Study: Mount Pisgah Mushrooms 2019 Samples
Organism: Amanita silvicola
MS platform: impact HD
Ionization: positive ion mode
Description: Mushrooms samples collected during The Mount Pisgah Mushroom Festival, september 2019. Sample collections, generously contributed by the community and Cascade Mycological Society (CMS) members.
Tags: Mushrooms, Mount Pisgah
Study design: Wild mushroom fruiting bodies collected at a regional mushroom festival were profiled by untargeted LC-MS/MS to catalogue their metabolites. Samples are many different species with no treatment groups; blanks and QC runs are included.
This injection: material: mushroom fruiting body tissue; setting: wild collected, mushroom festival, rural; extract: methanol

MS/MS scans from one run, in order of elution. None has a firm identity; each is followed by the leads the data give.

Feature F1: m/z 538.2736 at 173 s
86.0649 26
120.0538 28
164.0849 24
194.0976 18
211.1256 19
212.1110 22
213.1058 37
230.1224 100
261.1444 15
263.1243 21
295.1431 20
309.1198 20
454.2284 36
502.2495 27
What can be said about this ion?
Neutral losses: 2 H2O to 502.2495.

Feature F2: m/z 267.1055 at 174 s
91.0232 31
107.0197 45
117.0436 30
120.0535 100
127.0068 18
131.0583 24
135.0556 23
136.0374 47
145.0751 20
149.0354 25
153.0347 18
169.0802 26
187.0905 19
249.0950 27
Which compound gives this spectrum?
Neutral losses: H2O to 249.0950.

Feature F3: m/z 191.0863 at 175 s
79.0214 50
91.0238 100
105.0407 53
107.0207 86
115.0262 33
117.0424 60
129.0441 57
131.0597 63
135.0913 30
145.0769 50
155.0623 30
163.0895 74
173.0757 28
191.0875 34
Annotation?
Neutral losses: H2O to 173.0757.

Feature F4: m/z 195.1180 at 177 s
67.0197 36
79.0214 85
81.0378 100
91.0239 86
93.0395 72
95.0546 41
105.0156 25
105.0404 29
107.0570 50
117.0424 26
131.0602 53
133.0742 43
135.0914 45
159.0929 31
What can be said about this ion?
No annotation.

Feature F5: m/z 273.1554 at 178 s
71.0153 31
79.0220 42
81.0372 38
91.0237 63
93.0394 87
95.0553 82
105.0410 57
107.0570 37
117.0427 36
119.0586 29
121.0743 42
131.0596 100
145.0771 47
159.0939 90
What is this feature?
No confident match or formula.

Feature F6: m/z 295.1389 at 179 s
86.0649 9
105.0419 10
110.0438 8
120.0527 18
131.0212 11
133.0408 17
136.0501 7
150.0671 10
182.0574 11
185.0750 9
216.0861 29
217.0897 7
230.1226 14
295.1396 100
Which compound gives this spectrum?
Unknown.

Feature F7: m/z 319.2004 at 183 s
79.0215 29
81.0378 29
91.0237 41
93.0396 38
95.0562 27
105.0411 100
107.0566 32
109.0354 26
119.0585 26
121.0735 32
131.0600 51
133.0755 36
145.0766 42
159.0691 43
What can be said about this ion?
Small ions: 133.0755 C8H9N2+, 131.0600 C8H7N2+.

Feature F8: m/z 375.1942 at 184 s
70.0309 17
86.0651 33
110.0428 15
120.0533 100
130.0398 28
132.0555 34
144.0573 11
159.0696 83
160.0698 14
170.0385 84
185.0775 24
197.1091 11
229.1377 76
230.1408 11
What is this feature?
Small ions: 132.0555 C7H6N3+, 130.0398 C7H4N3+.

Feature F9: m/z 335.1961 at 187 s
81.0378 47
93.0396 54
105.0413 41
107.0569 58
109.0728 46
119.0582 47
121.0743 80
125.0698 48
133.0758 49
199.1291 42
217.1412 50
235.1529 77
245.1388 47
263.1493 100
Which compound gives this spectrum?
Small ions: 133.0758 C8H9N2+.

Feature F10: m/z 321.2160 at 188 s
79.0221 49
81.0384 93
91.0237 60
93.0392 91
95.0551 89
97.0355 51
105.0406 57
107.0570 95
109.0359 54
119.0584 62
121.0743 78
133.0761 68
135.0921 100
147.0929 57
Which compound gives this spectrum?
Small ions: 135.0921 C8H11N2+, 133.0761 C8H9N2+.

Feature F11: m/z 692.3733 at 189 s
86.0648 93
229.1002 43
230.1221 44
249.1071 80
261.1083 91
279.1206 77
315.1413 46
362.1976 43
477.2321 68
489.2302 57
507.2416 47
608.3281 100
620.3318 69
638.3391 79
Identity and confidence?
Neutral losses: 3 H2O to 638.3391.

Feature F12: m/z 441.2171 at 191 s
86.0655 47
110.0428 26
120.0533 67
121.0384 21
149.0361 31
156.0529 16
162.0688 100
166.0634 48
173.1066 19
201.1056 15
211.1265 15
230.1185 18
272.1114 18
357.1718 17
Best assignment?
Small ions: 173.1066 C11H13N2+.

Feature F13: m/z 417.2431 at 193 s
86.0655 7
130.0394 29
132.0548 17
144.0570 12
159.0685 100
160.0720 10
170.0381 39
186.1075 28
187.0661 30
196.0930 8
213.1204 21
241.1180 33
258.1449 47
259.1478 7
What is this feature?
Small ions: 132.0548 C7H6N3+, 130.0394 C7H4N3+.

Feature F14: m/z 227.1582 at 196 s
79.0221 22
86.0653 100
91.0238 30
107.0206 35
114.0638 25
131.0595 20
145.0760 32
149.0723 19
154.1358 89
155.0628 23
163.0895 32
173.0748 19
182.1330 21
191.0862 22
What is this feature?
Not annotated.

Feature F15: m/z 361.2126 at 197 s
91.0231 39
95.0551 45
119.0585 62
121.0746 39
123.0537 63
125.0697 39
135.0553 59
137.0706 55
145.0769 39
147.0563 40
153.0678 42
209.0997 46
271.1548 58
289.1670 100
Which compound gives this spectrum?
No confident match or formula.

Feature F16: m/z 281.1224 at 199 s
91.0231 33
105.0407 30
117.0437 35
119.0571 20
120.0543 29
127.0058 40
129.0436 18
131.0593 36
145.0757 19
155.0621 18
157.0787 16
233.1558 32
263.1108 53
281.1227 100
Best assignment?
Neutral losses: H2O to 263.1108. Small ions: 145.0757 C9H9N2+.

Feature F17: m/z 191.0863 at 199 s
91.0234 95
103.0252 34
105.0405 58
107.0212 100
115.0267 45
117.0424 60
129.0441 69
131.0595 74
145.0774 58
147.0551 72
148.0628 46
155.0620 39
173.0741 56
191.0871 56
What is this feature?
Unassigned.

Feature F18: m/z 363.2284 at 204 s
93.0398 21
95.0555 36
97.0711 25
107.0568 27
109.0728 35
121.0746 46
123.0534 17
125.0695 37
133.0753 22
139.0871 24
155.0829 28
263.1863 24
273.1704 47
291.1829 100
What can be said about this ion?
Small ions: 139.0871 C7H11N2O+, 133.0753 C8H9N2+.

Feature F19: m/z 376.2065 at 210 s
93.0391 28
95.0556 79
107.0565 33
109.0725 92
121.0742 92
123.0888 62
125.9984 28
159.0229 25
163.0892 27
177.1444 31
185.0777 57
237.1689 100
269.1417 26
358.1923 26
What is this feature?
No confident match or formula.

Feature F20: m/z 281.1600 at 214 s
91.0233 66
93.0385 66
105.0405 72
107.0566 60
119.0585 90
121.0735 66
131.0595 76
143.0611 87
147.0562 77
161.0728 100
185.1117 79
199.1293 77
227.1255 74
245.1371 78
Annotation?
Neutral losses: 2 H2O to 245.1371. Small ions: 131.0595 C8H7N2+.

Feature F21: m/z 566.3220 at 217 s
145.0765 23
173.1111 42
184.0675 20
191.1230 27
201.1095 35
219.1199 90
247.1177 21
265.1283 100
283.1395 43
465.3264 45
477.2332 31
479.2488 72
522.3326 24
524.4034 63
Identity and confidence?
Neutral losses: CO2 to 522.3326. Small ions: 145.0765 C9H9N2+.

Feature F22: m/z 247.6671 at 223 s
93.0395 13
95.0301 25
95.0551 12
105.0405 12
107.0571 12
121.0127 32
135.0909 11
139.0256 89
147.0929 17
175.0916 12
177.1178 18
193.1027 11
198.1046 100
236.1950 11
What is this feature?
Unassigned.

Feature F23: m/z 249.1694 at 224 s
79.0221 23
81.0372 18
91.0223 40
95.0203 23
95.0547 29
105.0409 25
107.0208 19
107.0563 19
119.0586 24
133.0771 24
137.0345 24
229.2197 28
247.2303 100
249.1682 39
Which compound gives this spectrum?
Unassigned.

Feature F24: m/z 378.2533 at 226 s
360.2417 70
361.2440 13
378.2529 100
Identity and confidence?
Neutral losses: H2O to 360.2417. Ranked ion formulas (unconfirmed): C24H32N3O+, score 0.45.

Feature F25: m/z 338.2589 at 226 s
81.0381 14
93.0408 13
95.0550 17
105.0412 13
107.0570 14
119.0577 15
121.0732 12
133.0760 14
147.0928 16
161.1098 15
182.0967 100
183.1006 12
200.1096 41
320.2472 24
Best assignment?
Neutral losses: H2O to 320.2472. Small ions: 133.0760 C8H9N2+.

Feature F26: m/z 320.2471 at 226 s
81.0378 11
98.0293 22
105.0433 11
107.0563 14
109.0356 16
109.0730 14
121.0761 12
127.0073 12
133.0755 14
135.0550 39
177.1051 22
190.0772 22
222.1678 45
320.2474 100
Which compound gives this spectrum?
Unknown.

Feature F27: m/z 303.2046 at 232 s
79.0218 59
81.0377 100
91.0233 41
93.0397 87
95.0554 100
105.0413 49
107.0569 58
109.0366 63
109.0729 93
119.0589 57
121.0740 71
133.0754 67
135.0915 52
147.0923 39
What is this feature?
Small ions: 135.0915 C8H11N2+, 133.0754 C8H9N2+.

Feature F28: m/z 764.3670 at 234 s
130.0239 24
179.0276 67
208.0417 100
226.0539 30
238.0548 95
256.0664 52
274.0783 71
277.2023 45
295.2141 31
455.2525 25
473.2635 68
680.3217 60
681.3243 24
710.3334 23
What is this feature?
Neutral losses: 3 H2O to 710.3334.

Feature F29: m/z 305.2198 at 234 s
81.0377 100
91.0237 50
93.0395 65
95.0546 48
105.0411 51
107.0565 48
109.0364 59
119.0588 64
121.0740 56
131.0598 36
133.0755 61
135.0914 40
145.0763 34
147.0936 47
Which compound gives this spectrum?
Small ions: 133.0755 C8H9N2+, 131.0598 C8H7N2+.
